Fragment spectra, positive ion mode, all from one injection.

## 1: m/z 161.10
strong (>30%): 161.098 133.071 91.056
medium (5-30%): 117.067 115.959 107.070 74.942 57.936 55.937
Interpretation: Likely inorganic or metal-containing ion. A better scan would help confirm this. (p = 0.78). Retention 581 s.

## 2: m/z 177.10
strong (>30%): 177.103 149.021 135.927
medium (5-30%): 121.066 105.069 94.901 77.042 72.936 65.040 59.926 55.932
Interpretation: Likely inorganic or metal-containing ion. A better scan would help confirm this. (p = 0.78). Retention 582 s.

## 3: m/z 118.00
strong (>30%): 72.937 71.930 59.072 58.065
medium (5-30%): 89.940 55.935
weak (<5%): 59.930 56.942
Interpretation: Likely inorganic or metal-containing ion. (p = 0.80). Retention 582 s.

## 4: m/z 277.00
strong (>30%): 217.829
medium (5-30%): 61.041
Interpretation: Likely inorganic or metal-containing ion. A better scan would help confirm this. (p = 0.78). Retention 582 s.

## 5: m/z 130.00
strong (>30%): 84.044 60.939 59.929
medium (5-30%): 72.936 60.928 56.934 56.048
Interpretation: Likely inorganic or metal-containing ion. (p = 0.80). Retention 582 s.

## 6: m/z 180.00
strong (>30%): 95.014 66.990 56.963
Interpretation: Likely inorganic or metal-containing ion. A better scan would help confirm this. (p = 0.78). Retention 582 s.

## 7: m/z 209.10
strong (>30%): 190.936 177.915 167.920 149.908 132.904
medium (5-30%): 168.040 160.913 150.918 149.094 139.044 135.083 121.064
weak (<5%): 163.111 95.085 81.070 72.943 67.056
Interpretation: Likely inorganic or metal-containing ion. (p = 0.80). Retention 582 s.

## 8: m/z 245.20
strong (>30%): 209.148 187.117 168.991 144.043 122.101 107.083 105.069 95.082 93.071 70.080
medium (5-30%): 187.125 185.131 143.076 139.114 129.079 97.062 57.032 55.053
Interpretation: Likely inorganic or metal-containing ion. A better scan would help confirm this. (p = 0.78). Retention 582 s.

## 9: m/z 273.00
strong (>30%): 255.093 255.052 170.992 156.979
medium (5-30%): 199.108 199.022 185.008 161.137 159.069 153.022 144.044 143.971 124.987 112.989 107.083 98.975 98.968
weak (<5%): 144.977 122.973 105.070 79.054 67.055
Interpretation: Likely inorganic or metal-containing ion. A better scan would help confirm this. (p = 0.78). Retention 583 s.

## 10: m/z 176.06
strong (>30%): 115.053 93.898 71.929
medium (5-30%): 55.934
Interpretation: Likely inorganic or metal-containing ion. A better scan would help confirm this. (p = 0.78). Retention 583 s.

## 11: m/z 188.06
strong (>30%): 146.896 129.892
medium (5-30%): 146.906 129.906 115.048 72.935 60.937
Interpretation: Likely inorganic or metal-containing ion. (p = 0.80). Retention 583 s.

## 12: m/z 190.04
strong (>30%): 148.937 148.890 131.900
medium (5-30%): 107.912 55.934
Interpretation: Likely inorganic or metal-containing ion. A better scan would help confirm this. (p = 0.78). Retention 583 s.

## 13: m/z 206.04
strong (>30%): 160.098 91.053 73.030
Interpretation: Likely inorganic or metal-containing ion. A better scan would help confirm this. (p = 0.78). Retention 583 s.

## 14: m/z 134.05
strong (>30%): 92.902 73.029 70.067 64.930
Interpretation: Likely inorganic or metal-containing ion. A better scan would help confirm this. (p = 0.78). Retention 583 s.

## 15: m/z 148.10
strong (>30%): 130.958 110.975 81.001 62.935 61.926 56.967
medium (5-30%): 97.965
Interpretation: Likely inorganic or metal-containing ion. A better scan would help confirm this. (p = 0.78). Retention 584 s.

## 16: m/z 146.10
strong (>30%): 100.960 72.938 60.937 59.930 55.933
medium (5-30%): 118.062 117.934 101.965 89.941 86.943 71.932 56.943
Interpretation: Likely inorganic or metal-containing ion. (p = 0.80). Retention 584 s.

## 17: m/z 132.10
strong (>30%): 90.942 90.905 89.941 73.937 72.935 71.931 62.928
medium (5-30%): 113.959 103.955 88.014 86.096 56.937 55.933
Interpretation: Small ions: 86.096 C5H12N+. Possible markers: 86.096 (leucine or isoleucine immonium). Retention 584 s.

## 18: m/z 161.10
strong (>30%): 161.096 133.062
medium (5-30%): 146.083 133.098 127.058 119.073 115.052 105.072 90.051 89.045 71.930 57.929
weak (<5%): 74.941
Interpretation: Likely inorganic or metal-containing ion. A better scan would help confirm this. (p = 0.78). Retention 584 s.

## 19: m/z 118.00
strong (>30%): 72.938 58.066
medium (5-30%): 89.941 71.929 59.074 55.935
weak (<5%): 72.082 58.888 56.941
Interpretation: Likely inorganic or metal-containing ion. (p = 0.80). Retention 584 s.

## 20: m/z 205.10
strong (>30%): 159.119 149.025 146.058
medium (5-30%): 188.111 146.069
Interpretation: Likely inorganic or metal-containing ion. A better scan would help confirm this. (p = 0.78). Retention 584 s.

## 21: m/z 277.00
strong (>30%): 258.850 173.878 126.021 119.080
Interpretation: Likely inorganic or metal-containing ion. A better scan would help confirm this. (p = 0.78). Retention 584 s.

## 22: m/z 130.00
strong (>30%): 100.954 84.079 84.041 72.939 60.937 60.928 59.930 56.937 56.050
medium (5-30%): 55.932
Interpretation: Likely inorganic or metal-containing ion. (p = 0.80). Retention 585 s.

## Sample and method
Source: Mus musculus
Mass spectrometer: ABI Sciex 5600 TripleTOF
Study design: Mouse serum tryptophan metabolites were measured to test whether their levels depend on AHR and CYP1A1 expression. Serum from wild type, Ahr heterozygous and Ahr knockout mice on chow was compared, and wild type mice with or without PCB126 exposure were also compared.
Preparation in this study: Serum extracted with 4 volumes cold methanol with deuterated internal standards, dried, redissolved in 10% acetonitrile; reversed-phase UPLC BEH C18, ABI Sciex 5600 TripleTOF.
Sample metadata: material: serum; genotype: Ahr heterozygous (Ahr+/-); treatment: none (chow diet); chromatography: Reversed phase; ACQUITY UPLC BEH C18 (100 x 2.1mm,1.7um)
Dataset: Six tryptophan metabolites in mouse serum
